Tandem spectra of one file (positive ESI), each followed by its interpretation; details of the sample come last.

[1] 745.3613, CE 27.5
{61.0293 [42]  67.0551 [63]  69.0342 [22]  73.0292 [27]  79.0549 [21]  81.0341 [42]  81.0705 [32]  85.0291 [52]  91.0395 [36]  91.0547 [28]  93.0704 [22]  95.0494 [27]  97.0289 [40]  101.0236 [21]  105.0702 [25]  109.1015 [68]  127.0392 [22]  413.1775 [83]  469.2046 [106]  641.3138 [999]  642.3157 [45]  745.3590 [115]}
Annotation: Low-mass fragments fit 109.1015 C8H13+. Formula candidates: C34H58NaO16+ (score 0.39, explains 67%). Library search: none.

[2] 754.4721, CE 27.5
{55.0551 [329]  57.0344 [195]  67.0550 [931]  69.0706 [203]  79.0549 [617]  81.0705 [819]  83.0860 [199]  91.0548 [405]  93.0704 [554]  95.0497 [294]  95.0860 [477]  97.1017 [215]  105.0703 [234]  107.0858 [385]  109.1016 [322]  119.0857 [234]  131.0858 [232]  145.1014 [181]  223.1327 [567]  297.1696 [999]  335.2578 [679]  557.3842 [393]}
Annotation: Low-mass fragments fit 145.1014 C11H13+, 131.0858 C10H11+, 119.0857 C9H11+, 109.1016 C8H13+, 107.0858 C8H11+, 105.0703 C8H9+, 97.1017 C7H13+, 95.0860 C7H11+, 95.0497 C6H7O+, 93.0704 C7H9+, 83.0860 C6H11+. Formula: undetermined. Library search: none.

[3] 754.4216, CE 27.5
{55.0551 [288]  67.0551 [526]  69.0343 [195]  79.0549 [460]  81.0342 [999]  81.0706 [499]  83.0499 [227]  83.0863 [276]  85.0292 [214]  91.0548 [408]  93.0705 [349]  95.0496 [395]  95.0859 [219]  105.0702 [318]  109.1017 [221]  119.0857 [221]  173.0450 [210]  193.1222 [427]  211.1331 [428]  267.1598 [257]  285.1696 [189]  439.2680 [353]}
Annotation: Low-mass fragments fit 173.0450 C7H9O5+, 119.0857 C9H11+, 109.1017 C8H13+, 105.0702 C8H9+, 95.0859 C7H11+, 95.0496 C6H7O+, 93.0705 C7H9+. Formula: undetermined. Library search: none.

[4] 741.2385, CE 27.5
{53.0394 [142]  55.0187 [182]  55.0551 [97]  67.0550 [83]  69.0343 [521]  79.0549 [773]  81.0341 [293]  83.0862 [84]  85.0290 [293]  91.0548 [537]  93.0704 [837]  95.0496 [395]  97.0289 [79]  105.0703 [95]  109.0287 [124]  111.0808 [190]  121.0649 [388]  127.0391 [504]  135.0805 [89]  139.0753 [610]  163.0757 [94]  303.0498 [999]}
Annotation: Low-mass fragments fit 135.0805 C9H11O+, 127.0391 C6H7O3+, 121.0649 C8H9O+, 111.0808 C7H11O+, 109.0287 C6H5O2+, 105.0703 C8H9+, 97.0289 C5H5O2+, 95.0496 C6H7O+, 93.0704 C7H9+, 91.0548 C7H7+, 85.0290 C4H5O2+. Formula: undetermined. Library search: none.

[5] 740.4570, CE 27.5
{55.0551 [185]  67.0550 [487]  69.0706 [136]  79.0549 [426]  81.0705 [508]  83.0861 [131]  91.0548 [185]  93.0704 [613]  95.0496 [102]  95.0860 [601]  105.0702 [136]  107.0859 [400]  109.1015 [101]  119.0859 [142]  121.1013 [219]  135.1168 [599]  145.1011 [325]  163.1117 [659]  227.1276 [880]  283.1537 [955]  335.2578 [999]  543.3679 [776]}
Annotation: Best ion formula, uncertain: C39H66NO12+. (p = 0.64).
Assigned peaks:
55.0551: C4H7+
67.0550: C5H7+
69.0706: C5H9+
79.0549: C6H7+
81.0705: C6H9+
83.0861: C6H11+
91.0548: C7H7+
93.0704: C7H9+
95.0496: C6H7O+
95.0860: C7H11+
105.0702: C8H9+
107.0859: C8H11+
109.1015: C8H13+
119.0859: C9H11+
121.1013: C9H13+
135.1168: C10H15+
145.1011: C11H13+
163.1117: C11H15O+
227.1276: C12H19O4+
283.1537: C15H23O5+
335.2578: C21H35O3+
543.3679: C33H51O6+

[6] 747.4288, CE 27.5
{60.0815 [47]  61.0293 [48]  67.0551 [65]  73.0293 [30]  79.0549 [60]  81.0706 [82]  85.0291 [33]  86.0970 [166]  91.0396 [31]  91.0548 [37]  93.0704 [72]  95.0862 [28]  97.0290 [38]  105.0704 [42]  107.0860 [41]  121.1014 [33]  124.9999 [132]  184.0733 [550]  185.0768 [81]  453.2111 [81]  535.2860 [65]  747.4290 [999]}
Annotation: Low-mass fragments fit 121.1014 C9H13+, 107.0860 C8H11+, 105.0704 C8H9+, 93.0704 C7H9+, 91.0548 C7H7+. Formula: undetermined. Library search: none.

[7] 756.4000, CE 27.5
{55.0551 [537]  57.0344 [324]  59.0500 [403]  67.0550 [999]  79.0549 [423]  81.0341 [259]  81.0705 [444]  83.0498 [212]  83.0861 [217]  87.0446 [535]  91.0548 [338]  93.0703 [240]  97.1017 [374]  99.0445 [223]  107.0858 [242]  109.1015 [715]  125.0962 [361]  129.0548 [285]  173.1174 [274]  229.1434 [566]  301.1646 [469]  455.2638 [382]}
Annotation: Low-mass fragments fit 173.1174 C9H17O3+, 129.0548 C6H9O3+, 125.0962 C8H13O+, 109.1015 C8H13+, 107.0858 C8H11+, 99.0445 C5H7O2+, 97.1017 C7H13+, 93.0703 C7H9+, 91.0548 C7H7+, 87.0446 C4H7O2+, 83.0861 C6H11+. Formula: undetermined. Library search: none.

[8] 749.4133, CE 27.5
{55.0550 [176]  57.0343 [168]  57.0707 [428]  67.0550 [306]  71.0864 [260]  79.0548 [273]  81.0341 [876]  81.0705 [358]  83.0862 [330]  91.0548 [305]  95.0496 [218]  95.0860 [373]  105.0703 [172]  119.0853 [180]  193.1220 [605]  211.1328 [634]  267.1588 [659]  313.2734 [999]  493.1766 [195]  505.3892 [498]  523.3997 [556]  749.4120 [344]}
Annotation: Low-mass fragments fit 119.0853 C9H11+, 105.0703 C8H9+, 95.0860 C7H11+, 95.0496 C6H7O+, 91.0548 C7H7+, 81.0341 C5H5O+, 79.0548 C6H7+. Formula candidates: C44H58N2NaO7+ (score 0.08, explains 70%). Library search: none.

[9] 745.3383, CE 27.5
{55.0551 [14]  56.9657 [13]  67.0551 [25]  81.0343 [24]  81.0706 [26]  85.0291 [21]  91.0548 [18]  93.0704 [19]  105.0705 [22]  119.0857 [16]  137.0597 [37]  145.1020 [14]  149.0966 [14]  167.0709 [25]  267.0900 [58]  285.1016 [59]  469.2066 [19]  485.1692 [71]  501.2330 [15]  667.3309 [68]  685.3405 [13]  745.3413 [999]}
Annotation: Low-mass fragments fit 167.0709 C9H11O3+, 149.0966 C10H13O+, 119.0857 C9H11+, 105.0705 C8H9+, 93.0704 C7H9+, 91.0548 C7H7+. Formula: undetermined. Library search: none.

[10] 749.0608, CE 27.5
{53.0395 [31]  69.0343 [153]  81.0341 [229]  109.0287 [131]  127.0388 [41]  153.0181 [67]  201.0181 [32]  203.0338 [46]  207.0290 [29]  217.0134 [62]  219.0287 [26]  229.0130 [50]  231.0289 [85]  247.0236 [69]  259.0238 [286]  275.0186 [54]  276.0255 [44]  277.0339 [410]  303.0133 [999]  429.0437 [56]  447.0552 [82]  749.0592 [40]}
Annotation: Best ion formula, uncertain: C34H21O20+. (p = 0.74).
Ranked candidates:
O=C1OCC2OC3OC(=O)c4cc(O)c(O)c(O)c4-c4c(cc(O)c(O)c4O)C(=O)OC(C3O)C2OC(=O)c2cc(O)c(O)c(O)c2-c2c1cc(O)c(O)c2O as [M+H-2H2O]+: 0.08
Pedunculagin, O=C1OCC2OC(O)C3OC(=O)c4cc(O)c(O)c(O)c4-c4c(cc(O)c(O)c4O)C(=O)OC3C2OC(=O)c2cc(O)c(O)c(O)c2-c2c1cc(O)c(O)c2O as [M+H-2H2O]+: 0.06
O=C1OC2C(O)OC3COC(=O)c4cc(O)c(O)c5oc6c(O)c(O)cc(c6c45)C(=O)OC3C2OC(=O)c2cc(O)c(O)c(O)c2-c2c1cc(O)c(O)c2O as [M+H-H2O]+ (in silico): 0.04
something else: 0.82
Assigned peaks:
69.0343: C4H5O+
81.0341: C5H5O+
109.0287: C6H5O2+
127.0388: C6H7O3+
153.0181: C7H5O4+
203.0338: C11H7O4+
231.0289: C12H7O5+
247.0236: C12H7O6+
259.0238: C13H7O6+
275.0186: C13H7O7+
277.0339: C13H9O7+
749.0592: C34H21O20+ precursor

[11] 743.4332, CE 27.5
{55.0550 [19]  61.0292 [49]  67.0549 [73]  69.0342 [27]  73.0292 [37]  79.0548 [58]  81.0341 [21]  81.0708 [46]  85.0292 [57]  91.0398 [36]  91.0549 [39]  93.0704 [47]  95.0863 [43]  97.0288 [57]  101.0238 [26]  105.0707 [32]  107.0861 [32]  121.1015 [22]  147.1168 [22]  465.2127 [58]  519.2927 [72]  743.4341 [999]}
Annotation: Low-mass fragments fit 147.1168 C11H15+, 121.1015 C9H13+, 107.0861 C8H11+, 101.0238 C4H5O3+, 97.0288 C5H5O2+, 93.0704 C7H9+, 81.0341 C5H5O+. Formula: undetermined. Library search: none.

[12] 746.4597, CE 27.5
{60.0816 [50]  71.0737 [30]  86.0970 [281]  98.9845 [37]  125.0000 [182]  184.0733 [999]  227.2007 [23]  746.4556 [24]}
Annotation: Tentatively the lipid PC 30:4;O3 (C38H68NO11P, [M+H]+). (p = 0.56).
Assigned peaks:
60.0816: C3H10N+
86.0970: C5H12N+
125.0000: C2H6O4P+
184.0733: C5H15NO4P+
746.4556: C38H69NO11P+ precursor

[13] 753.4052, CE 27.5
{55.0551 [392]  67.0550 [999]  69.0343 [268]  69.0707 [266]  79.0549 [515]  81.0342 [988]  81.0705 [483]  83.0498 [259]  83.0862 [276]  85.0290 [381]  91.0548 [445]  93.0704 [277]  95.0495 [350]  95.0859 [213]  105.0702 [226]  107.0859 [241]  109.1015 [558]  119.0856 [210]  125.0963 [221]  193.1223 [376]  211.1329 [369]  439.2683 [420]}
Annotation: Low-mass fragments fit 125.0963 C8H13O+, 119.0856 C9H11+, 109.1015 C8H13+, 107.0859 C8H11+, 105.0702 C8H9+, 95.0859 C7H11+, 95.0495 C6H7O+, 93.0704 C7H9+, 91.0548 C7H7+, 85.0290 C4H5O2+. Formula: undetermined. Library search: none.

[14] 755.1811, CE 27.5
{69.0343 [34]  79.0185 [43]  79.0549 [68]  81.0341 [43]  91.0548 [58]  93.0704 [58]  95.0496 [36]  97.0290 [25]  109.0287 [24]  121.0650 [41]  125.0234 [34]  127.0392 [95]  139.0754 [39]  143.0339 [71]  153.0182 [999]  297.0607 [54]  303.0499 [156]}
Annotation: Best ion formula, uncertain: C36H35O18+. This spectrum alone may not be enough to confirm it. (p = 0.56).
Assigned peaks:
79.0185: C5H3O+
79.0549: C6H7+
81.0341: C5H5O+
91.0548: C7H7+
93.0704: C7H9+
121.0650: C8H9O+
127.0392: C6H7O3+
143.0339: C6H7O4+
153.0182: C7H5O4+
297.0607: C13H13O8+
303.0499: C15H11O7+

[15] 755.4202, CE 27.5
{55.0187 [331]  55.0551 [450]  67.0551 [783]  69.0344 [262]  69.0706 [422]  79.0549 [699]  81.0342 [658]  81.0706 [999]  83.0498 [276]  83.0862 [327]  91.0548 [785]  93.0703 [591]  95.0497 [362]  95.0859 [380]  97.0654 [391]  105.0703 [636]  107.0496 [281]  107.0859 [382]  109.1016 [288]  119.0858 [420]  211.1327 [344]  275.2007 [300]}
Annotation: Best ion formula, uncertain: C39H63O14+. (p = 0.82).
Assigned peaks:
55.0187: C3H3O+
55.0551: C4H7+
67.0551: C5H7+
69.0344: C4H5O+
69.0706: C5H9+
79.0549: C6H7+
81.0342: C5H5O+
81.0706: C6H9+
83.0498: C5H7O+
83.0862: C6H11+
91.0548: C7H7+
93.0703: C7H9+
95.0497: C6H7O+
95.0859: C7H11+
97.0654: C6H9O+
105.0703: C8H9+
107.0496: C7H7O+
107.0859: C8H11+
109.1016: C8H13+
119.0858: C9H11+
211.1327: C12H19O3+
275.2007: C18H27O2+

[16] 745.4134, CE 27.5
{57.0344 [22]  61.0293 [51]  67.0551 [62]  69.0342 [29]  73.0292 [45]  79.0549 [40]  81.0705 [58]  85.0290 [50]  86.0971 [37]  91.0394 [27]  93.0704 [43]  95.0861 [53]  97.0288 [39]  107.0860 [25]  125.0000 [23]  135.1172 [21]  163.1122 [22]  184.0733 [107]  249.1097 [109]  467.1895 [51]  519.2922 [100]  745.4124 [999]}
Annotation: Low-mass fragments fit 163.1122 C11H15O+, 135.1172 C10H15+, 107.0860 C8H11+, 97.0288 C5H5O2+, 95.0861 C7H11+, 93.0704 C7H9+, 91.0394 C3H7O3+, 85.0290 C4H5O2+. Formula: undetermined. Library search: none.

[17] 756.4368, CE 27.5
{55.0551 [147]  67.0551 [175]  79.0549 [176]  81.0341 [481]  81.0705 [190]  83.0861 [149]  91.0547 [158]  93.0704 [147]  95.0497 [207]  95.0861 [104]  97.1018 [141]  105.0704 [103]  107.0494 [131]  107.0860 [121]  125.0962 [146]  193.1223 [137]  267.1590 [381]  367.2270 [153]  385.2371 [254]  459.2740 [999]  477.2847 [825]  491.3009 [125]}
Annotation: Low-mass fragments fit 125.0962 C8H13O+, 107.0860 C8H11+, 107.0494 C7H7O+, 105.0704 C8H9+, 97.1018 C7H13+, 95.0861 C7H11+, 95.0497 C6H7O+, 93.0704 C7H9+, 91.0547 C7H7+, 83.0861 C6H11+. Formula candidates: C39H68NO9P2+ (score 0.08, explains 87%). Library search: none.

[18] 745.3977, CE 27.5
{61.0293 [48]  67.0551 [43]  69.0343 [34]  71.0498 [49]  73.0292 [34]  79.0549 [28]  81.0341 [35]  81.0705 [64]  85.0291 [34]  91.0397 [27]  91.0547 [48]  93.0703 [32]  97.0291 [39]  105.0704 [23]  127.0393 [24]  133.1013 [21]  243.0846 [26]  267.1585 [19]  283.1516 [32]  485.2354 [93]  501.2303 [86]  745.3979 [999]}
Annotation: Low-mass fragments fit 133.1013 C10H13+, 127.0393 C6H7O3+, 105.0704 C8H9+, 93.0703 C7H9+, 91.0547 C7H7+. Formula: undetermined. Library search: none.

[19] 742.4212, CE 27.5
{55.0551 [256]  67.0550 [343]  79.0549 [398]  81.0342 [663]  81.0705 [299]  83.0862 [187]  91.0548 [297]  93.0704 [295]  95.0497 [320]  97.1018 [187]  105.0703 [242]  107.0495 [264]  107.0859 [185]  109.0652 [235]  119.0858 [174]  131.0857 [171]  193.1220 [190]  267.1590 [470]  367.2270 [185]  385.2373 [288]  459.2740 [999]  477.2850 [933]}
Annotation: Low-mass fragments fit 131.0857 C10H11+, 119.0858 C9H11+, 109.0652 C7H9O+, 107.0859 C8H11+, 107.0495 C7H7O+, 105.0703 C8H9+, 95.0497 C6H7O+, 93.0704 C7H9+, 91.0548 C7H7+. Formula: undetermined. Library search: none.

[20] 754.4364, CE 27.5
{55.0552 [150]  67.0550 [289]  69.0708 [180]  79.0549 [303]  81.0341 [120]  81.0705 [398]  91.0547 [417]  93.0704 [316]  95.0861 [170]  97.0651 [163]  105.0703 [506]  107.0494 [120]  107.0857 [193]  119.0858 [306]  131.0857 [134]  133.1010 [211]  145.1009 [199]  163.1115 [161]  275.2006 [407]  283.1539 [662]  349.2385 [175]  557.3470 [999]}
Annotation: C39H64NO13+; most likely C39H60O13 as [M+NH4]+. No structure assigned. (p = 0.81).
Assigned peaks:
55.0552: C4H7+
67.0550: C5H7+
69.0708: C5H9+
79.0549: C6H7+
81.0341: C5H5O+
81.0705: C6H9+
91.0547: C7H7+
93.0704: C7H9+
95.0861: C7H11+
97.0651: C6H9O+
105.0703: C8H9+
107.0494: C7H7O+
107.0857: C8H11+
119.0858: C9H11+
131.0857: C10H11+
133.1010: C10H13+
145.1009: C11H13+
163.1115: C11H15O+
275.2006: C18H27O2+
283.1539: C15H23O5+
349.2385: C21H33O4+
557.3470: C33H49O7+

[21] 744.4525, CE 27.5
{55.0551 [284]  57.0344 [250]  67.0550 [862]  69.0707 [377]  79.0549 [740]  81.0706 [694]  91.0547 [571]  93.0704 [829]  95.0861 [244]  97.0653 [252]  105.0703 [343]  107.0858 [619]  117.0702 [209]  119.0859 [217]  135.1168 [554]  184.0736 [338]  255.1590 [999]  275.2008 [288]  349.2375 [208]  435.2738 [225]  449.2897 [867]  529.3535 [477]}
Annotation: Low-mass fragments fit 135.1168 C10H15+, 119.0859 C9H11+, 117.0702 C9H9+, 107.0858 C8H11+, 105.0703 C8H9+, 97.0653 C6H9O+, 95.0861 C7H11+, 93.0704 C7H9+, 91.0547 C7H7+. Formula: undetermined. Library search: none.

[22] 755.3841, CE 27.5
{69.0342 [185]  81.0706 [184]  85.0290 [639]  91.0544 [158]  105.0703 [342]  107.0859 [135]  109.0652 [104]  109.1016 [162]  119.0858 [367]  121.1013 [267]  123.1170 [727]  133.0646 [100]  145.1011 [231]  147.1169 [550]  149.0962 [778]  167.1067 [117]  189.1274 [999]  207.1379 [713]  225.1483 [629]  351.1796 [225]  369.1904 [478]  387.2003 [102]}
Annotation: Formula candidates: C38H59O15+ (score 0.55, explains 86%). Top candidate: [M+H]+ of C38H58O15. Assuming C38H59O15+: main product ions: 369.1904 C19H29O7+, 351.1796 C19H27O6+, 225.1483 C13H21O3+, 207.1379 C13H19O2+, 189.1274 C13H17O+, 167.1067 C10H15O2+, 149.0962 C10H13O+, 147.1169 C11H15+, 145.1011 C11H13+, 133.0646 C9H9O+, 123.1170 C9H15+, 121.1013 C9H13+, 119.0858 C9H11+, 109.1016 C8H13+, 109.0652 C7H9O+, 107.0859 C8H11+, 105.0703 C8H9+, 91.0544 C7H7+, 85.0290 C4H5O2+, 81.0706 C6H9+, 69.0342 C4H5O+. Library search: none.

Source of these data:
Organism listed for the study: Triadica sebifera
Acquired on: Q Exactive
Project: Reference metabolome of Triadica sebifera, several tissues, redundant spectra removed
